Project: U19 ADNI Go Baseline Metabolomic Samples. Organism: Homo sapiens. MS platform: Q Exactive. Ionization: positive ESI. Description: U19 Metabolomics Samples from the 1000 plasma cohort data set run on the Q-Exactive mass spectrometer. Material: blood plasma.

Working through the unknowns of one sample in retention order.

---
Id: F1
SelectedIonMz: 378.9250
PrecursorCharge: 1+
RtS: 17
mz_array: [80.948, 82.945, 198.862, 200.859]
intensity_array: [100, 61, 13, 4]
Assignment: Likely inorganic or metal-containing ion.

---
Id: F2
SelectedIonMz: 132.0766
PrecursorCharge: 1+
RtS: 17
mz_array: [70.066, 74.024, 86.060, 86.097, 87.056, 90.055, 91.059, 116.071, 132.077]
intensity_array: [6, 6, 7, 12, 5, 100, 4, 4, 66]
assignment: [null, "C2H4NO2+ loss of C2H6N2", null, null, "C3H7N2O+ loss of CH3NO", "C3H8NO2+ loss of CH2N2", null, null, "C4H10N3O2+ precursor"]
Assignment: Likely Creatine, CN(CC(=O)O)C(=N)N (C4H9N3O2, [M+H]+).
Chance of each structure for C4H9N3O2 [M+H]+: 0.89 Creatine, CN(CC(=O)O)C(=N)N; 0.11 none of these

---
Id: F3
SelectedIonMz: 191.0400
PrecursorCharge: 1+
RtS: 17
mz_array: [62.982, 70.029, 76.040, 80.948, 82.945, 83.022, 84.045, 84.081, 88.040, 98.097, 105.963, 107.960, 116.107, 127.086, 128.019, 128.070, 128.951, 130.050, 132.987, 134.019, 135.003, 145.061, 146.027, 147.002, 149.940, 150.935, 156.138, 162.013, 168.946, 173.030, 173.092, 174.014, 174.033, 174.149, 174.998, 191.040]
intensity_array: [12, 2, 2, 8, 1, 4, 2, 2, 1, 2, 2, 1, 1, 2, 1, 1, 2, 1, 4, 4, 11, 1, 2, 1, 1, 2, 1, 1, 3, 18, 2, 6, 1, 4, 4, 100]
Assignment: Losses from the precursor: NH3 to 174.014, H2O to 173.030. No formula scored well. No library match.

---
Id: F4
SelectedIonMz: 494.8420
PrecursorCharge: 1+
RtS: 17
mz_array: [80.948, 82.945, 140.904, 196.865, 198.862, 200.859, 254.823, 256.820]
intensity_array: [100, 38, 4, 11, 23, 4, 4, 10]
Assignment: Likely inorganic or metal-containing ion.

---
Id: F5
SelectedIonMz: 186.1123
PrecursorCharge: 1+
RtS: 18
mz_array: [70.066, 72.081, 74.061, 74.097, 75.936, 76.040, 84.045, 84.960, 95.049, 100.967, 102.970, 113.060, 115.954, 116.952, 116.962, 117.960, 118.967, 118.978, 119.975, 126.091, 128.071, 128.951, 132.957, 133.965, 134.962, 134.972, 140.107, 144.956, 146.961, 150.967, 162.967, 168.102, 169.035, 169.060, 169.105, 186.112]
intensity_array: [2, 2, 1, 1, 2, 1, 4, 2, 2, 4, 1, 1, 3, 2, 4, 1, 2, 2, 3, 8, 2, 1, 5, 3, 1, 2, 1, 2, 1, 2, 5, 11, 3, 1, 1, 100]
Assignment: Ion C9H16NO3+, likely [M+H]+ of C9H15NO3; structure open.

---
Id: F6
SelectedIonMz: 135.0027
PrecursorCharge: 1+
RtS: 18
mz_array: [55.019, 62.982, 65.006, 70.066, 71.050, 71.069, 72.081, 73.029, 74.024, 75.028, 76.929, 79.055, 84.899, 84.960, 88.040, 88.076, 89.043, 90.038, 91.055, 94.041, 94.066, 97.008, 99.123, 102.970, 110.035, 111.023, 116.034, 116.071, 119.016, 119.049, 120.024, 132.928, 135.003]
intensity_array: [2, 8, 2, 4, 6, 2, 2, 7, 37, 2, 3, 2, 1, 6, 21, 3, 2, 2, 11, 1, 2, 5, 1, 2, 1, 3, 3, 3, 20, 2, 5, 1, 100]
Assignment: No formula scored well. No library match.

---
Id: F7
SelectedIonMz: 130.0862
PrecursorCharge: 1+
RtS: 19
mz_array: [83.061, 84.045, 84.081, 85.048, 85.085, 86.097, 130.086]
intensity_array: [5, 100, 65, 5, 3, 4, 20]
assignment: [null, "C4H6NO+ loss of C2H6O", "C5H10N+ loss of CH2O2", null, null, null, "C6H12NO2+ precursor"]
Assignment: [M+H]+ of C6H11NO2; best candidate, uncertain: Pipecolic acid, O=C(O)C1CCCCN1. Likely class: Carboxylic acids and derivatives.
Chance of each structure for C6H11NO2 [M+H]+: 0.69 Pipecolic acid, O=C(O)C1CCCCN1; 0.31 none of these

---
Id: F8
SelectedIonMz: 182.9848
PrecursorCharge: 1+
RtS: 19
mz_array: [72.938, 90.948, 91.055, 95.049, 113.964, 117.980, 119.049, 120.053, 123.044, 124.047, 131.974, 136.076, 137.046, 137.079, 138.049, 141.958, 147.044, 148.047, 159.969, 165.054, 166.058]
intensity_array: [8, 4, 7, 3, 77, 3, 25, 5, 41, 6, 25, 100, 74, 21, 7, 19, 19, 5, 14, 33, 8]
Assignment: Probably not a sample metabolite as such: iron adduct ion, FeC5H7N2O2+. This scan alone may not settle the call.

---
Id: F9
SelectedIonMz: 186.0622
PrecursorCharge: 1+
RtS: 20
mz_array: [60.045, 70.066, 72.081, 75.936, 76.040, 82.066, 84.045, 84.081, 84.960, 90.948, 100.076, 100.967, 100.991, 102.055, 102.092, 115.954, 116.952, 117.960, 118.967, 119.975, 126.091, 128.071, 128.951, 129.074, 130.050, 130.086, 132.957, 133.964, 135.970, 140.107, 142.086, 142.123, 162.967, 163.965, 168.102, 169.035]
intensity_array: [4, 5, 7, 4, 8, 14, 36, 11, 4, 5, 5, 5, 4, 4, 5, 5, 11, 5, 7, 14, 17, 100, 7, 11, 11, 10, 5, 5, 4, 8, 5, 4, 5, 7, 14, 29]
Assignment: Best ion formula, uncertain: C5H8N5O3+. This ion alone may not settle the call.

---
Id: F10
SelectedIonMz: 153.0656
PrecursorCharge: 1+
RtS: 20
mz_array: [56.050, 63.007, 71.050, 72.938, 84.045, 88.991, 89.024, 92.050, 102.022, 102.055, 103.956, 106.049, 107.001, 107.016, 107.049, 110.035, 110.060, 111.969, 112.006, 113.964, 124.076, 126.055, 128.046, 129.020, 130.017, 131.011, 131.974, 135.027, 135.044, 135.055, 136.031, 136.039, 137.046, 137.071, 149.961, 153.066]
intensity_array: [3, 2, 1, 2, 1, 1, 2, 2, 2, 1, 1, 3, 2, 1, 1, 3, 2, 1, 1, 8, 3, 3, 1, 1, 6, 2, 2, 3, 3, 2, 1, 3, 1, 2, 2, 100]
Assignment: Ion C7H9N2O2+, likely [M+H]+ of C7H8N2O2; structure open.

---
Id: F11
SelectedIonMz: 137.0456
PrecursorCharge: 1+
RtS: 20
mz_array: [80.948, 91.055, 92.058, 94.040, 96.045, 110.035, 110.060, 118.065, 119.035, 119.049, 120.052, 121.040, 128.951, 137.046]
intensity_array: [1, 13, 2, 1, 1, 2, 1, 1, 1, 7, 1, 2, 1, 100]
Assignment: The ion is C5H5N4O+.

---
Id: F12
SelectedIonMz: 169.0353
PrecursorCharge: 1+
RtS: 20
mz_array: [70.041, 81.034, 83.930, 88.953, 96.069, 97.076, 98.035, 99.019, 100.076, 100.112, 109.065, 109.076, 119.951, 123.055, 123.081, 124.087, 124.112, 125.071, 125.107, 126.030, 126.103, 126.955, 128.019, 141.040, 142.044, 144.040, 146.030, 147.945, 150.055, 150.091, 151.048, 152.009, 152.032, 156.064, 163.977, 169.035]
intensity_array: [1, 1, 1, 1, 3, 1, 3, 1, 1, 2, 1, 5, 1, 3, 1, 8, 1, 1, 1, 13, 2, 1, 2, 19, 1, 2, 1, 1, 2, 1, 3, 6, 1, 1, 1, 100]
assignment: [null, null, null, null, null, null, "C3H4N3O+ loss of C2HNO2", "C3H3N2O2+ loss of C2H2N2O", null, null, null, null, null, null, null, null, null, null, null, "C4H4N3O2+ loss of HNCO", null, null, null, "C4H5N4O2+ loss of CO", null, null, null, null, null, null, null, null, null, null, null, "C5H5N4O3+ precursor"]
Assignment: Likely Uric acid, O=c1[nH]c(=O)c2[nH]c(O)nc2[nH]1 (C5H4N4O3, [M+H]+).
Chance of each structure for C5H4N4O3 [M+H]+: 0.78 Uric acid, O=c1[nH]c(=O)c2[nH]c(O)nc2[nH]1; 0.05 2,4-dihydro-1H-pyrazolo[4,3-d]pyrimidine-3,5,7-trione, O=c1[nH]c(=O)c2[nH][nH]c(=O)c2[nH]1; 0.17 none of these

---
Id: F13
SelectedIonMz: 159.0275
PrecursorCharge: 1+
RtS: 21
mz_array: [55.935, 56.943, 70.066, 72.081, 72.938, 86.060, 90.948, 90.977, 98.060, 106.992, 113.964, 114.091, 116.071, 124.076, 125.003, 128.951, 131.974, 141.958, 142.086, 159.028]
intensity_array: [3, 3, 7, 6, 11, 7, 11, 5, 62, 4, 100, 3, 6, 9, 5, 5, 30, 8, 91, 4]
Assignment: Likely inorganic or metal-containing ion. This scan alone may not settle the call.

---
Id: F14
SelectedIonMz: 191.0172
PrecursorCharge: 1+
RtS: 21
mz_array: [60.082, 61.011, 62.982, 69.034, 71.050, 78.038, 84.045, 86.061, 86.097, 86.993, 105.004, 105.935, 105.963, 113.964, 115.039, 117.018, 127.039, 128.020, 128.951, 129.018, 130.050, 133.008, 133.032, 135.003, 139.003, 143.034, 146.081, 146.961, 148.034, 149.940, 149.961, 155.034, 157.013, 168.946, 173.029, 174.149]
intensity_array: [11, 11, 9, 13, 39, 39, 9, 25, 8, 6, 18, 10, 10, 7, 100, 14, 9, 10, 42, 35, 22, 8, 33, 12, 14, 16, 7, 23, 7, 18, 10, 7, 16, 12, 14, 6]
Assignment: Likely inorganic or metal-containing ion. This scan alone may not settle the call.

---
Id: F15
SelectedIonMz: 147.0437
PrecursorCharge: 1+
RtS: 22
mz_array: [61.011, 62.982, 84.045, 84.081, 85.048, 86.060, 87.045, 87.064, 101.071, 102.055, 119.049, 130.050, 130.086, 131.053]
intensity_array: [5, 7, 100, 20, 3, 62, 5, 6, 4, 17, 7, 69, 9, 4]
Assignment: Fragments with one fitting formula: 86.060 C4H8NO+, 84.081 C5H10N+, 84.045 C4H6NO+. Possible markers: 84.081 (lysine or pipecolate immonium), 84.045 (glutamate or glutamine fragment). No formula scored well. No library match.

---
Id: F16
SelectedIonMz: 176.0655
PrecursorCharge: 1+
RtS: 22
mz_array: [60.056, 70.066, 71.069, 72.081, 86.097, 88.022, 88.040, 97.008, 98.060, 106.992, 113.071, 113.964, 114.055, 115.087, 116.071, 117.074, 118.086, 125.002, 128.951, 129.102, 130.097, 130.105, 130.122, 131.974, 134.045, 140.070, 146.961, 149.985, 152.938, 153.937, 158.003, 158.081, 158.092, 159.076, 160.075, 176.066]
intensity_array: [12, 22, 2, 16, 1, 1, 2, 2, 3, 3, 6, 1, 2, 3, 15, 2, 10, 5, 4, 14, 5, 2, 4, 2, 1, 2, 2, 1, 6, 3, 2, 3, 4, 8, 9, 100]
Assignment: Fragments with one fitting formula: 113.071 C5H9N2O+, 98.060 C5H8NO+, 88.040 C3H6NO2+. No formula scored well. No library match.
